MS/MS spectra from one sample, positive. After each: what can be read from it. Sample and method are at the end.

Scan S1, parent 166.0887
major, > 10 %: 103.0529 [C8H7+ loss of CH5NO2]	120.0793 [C8H10N+ phenylalanine immonium]	77.0377 [C6H5+ phenyl]	91.0528 [C7H7+ benzyl/tropylium]	105.0431 | minor, ≤ 10 %: 79.0529 [C6H7+ (*c1ccccc1)]	104.0560	95.0469	93.0680 [C7H9+ (*Cc1ccccc1)]	102.0447	118.0644	119.0727	84.9592	121.0822
ID: [M+H]+ of C9H11NO2, probably Phenylalanine, NC(Cc1ccccc1)C(=O)O. Observed at 0.5 min.
Chance of each structure for C9H11NO2 [M+H]+: Phenylalanine, NC(Cc1ccccc1)C(=O)O, p=86%; other, p=14%

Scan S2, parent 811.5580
major, > 10 %: 184.0714	104.1054 [C5H14NO+]	542.3253 [C28H49NO7P+]	543.3282	591.1685 | minor, ≤ 10 %: 461.2076 [C20H34N2O8P+]	716.1010	659.1755
ID: Likely formula C44H76NO9P ([M+NH4]+, ion C44H80N2O9P+). Observed at 6.2 min.

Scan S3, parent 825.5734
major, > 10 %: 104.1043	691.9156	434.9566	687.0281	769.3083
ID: Tentative composition C45H82N2O9P+. A better scan would help confirm this. Observed at 6.5 min.

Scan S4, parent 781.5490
major, > 10 %: 184.0728	104.1054 [C5H14NO+]	392.6689
ID: Likely the lipid SM 38:6;O4 (C43H77N2O8P, [M+H]+). Observed at 6.6 min.

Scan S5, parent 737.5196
major, > 10 %: 104.1051 [C5H14NO+]	193.1341	463.2085
ID: Likely formula C41H73N2O7P ([M+H]+, ion C41H74N2O7P+). A better scan would help confirm this. Observed at 6.7 min.

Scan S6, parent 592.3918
major, > 10 %: 89.0586	184.0723	532.3338 [C27H51NO7P+ loss of C3H8O]	589.3737	145.1222 [C8H17O2+]	208.1320 [C12H18NO2+]	364.2410	147.0985	548.3141	472.2938	385.2050
ID: Tentatively the lipid PC 22:1 (C30H59NO8P, [M]+). A better scan would help confirm this. Observed at 6.8 min.

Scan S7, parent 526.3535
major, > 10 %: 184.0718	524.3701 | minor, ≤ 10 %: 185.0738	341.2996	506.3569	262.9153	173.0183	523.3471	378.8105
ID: Likely formula C25H52NO8P ([M+H]+, ion C25H53NO8P+). Likely class: Glycerophospholipids. Observed at 6.9 min.

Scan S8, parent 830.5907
major, > 10 %: 184.0715	774.6032 | minor, ≤ 10 %: 776.5898	652.5971	86.0960 [C5H12N+]	776.5540 [C45H79NO7P+ loss of 3 H2O]	653.6151 [C41H81O5+]	775.3435
ID: Tentative composition C45H85NO10P+. Observed at 7.7 min.

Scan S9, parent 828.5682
major, > 10 %: 184.0719	769.4722	645.4858	86.0951 [C5H12N+] | minor, ≤ 10 %: 770.4929 [C41H73NO10P+ loss of C4H10]	185.0768	825.6491	146.9811	305.9818	825.4908	623.5066	645.3525	646.4949	774.5752
ID: Tentative composition C45H83NO10P+. Observed at 8.5 min.

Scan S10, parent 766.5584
major, > 10 %: 184.0723	625.5208 [C34H74O7P+]	626.5239	339.2903 [C21H39O3+]	666.4709 [C34H69NO9P+] | minor, ≤ 10 %: 361.2747 [C23H37O3+]	117.0900 [C6H13O2+]	89.0585	101.0578 [C5H9O2+]	133.0825	147.1004 [C7H15O3+]	725.5634	103.0703	667.5018 [C39H72O6P+ loss of CH9NO4]
ID: Tentative composition C40H81NO10P+. A better scan would help confirm this. Observed at 8.6 min.

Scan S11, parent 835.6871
major, > 10 %: 184.0713	776.5970	777.6011	778.6033 | minor, ≤ 10 %: 653.5982	652.6014 [C44H78NO2+]	654.6298	832.5953	133.0871	185.0762	775.5777	774.5761	833.6532	779.5466
ID: Tentative composition C46H96N2O8P+. Observed at 8.9 min.

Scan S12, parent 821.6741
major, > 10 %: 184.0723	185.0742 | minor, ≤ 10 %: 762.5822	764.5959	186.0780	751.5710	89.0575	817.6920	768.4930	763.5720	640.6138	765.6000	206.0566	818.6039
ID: Likely formula C45H93N2O8P ([M+H]+, ion C45H94N2O8P+). Likely class: Glycerophospholipids. Observed at 9.0 min.

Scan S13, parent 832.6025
major, > 10 %: 184.0721	776.5850 [C42H83NO9P+ loss of C3H4O] | minor, ≤ 10 %: 185.0747	777.5950 [C43H86O9P+ loss of C2HNO]	652.5964	654.6110	147.0996	778.6272	774.5741	653.6130	828.5726	86.0955	645.4791	779.5320
ID: Tentative composition C45H87NO10P+. A better scan would help confirm this. Observed at 9.0 min.

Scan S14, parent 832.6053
major, > 10 %: 184.0717	828.5547 | minor, ≤ 10 %: 185.0750	645.4886	769.4756	829.5537	830.5630	770.4801	647.4971 [C36H72O7P+]	646.4855	771.4897	776.5938	86.0957	652.5985
ID: Tentatively the lipid PS 39:1 (C45H86NO10P, [M+H]+). Observed at 9.6 min.

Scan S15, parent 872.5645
major, > 10 %: 804.5561	184.0724	805.5550 [C45H83KO7P+ loss of C3HNO]	745.4765	746.4780	810.6068	621.4902	146.9782 | minor, ≤ 10 %: 806.5451 [C44H82KNO7P+ loss of C4H2O]	811.6038	870.6372	230.1593	305.9790	869.4534
ID: Tentative composition C48H84KNO8P+. Observed at 9.7 min.

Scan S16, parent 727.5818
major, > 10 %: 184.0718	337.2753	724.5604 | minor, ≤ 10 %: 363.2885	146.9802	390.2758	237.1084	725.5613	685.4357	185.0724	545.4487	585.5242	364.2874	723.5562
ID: Tentatively the lipid SM 36:3;O2 (C41H79N2O6P, [M+H]+). Observed at 9.9 min.

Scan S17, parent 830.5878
major, > 10 %: 184.0722	771.4954	647.5041	828.5546 | minor, ≤ 10 %: 645.4863	776.5839 [C42H83NO9P+ loss of C3H2O]	772.4954	769.4810	648.5065	185.0786 [C9H13O4+]	264.2674	648.6157	827.7054	146.9861
ID: Tentative composition C45H85NO10P+. Observed at 9.9 min.

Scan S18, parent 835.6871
major, > 10 %: 184.0710	832.5773	777.5964	776.5919 | minor, ≤ 10 %: 778.6072	652.5858 [C40H78NO5+]	831.5645	653.6248	779.6189 [C42H88N2O8P+ loss of C4H8]	833.5894	457.2239	650.5735	833.6562	185.0730
ID: Tentative composition C46H96N2O8P+. Observed at 9.9 min.

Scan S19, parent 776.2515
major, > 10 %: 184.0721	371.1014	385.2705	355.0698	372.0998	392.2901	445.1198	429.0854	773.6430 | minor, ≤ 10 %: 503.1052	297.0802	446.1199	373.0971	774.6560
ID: Likely siloxane background ion. A better scan would help confirm this. Observed at 10.0 min.

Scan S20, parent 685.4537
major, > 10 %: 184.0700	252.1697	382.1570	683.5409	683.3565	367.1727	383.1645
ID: Tentative composition C36H66N2O8P+. A better scan would help confirm this. Observed at 10.0 min.

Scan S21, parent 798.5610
major, > 10 %: 184.0725	621.4869	745.4826	146.9801 | minor, ≤ 10 %: 185.0765	755.4952	86.0956 [C5H12N+]	736.5722	190.9018	756.5225	124.9975	145.9950	655.5480	653.5553
ID: Likely the lipid PC 36:4;O (C44H80NO9P, [M+H]+). Observed at 10.1 min.

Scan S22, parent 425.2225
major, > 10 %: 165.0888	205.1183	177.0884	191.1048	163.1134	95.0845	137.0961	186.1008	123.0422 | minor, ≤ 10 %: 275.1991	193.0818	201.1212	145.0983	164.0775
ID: Likely siloxane background ion. A better scan would help confirm this. Observed at 10.5 min.

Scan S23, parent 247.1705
major, > 10 %: 124.0855 [C6H10N3+]	148.0853 [C8H10N3+ loss of C4H9N3]	107.0588 [C6H7N2+]	83.0596 [C4H7N2+] | minor, ≤ 10 %: 165.1125 [C8H13N4+ loss of C4H6N2]	147.9580
ID: Tentative composition C12H19N6+. Observed at 11.5 min.

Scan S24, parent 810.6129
major, > 10 %: 184.0721	185.0753 | minor, ≤ 10 %: 808.5793	808.4971	146.9795	748.4880	226.9549	158.9641	751.5309 [C43H76O8P+ loss of C3H9N]	747.4962	806.5669	243.9515	197.0753	382.1664
ID: Tentative composition C46H85NO8P+. Observed at 12.0 min.

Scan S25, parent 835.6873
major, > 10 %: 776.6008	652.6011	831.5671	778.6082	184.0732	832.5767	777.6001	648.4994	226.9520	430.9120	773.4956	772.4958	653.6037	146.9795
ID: Tentative composition C46H96N2O8P+. Observed at 12.1 min.

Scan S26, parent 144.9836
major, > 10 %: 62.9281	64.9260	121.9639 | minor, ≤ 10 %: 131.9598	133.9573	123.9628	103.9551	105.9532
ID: Likely inorganic or metal-containing ion. Observed at 12.1 min.

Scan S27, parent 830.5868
major, > 10 %: 647.5018	771.4958	184.0720	648.5023	772.4953	776.5911	226.9510	146.9804	625.5188 [C34H74O7P+]	362.9261	420.8914	86.0968 [C5H12N+]	652.6021 [C44H78NO2+]	773.4915
ID: Tentative composition C45H85NO10P+. Observed at 12.1 min.

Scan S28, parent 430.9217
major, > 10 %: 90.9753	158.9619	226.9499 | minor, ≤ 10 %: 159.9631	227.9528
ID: Likely inorganic or metal-containing ion. Observed at 12.1 min.

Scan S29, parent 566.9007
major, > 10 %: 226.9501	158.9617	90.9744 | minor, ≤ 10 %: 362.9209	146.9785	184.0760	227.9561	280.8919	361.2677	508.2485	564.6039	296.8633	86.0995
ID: Likely inorganic or metal-containing ion. Observed at 12.2 min.

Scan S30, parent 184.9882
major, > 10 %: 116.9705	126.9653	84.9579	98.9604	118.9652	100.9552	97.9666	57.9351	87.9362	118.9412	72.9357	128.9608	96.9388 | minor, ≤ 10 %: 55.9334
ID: Likely inorganic or metal-containing ion. A better scan would help confirm this. Observed at 12.2 min.

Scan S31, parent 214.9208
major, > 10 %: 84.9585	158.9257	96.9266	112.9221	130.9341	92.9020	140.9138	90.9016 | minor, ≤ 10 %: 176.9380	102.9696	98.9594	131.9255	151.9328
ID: Likely inorganic or metal-containing ion. Observed at 12.3 min.

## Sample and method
Organism or sample type: Homo sapiens
Instrument: maXis
Run details: material: blood serum; clinical group: inflammatory bowel disease
Study: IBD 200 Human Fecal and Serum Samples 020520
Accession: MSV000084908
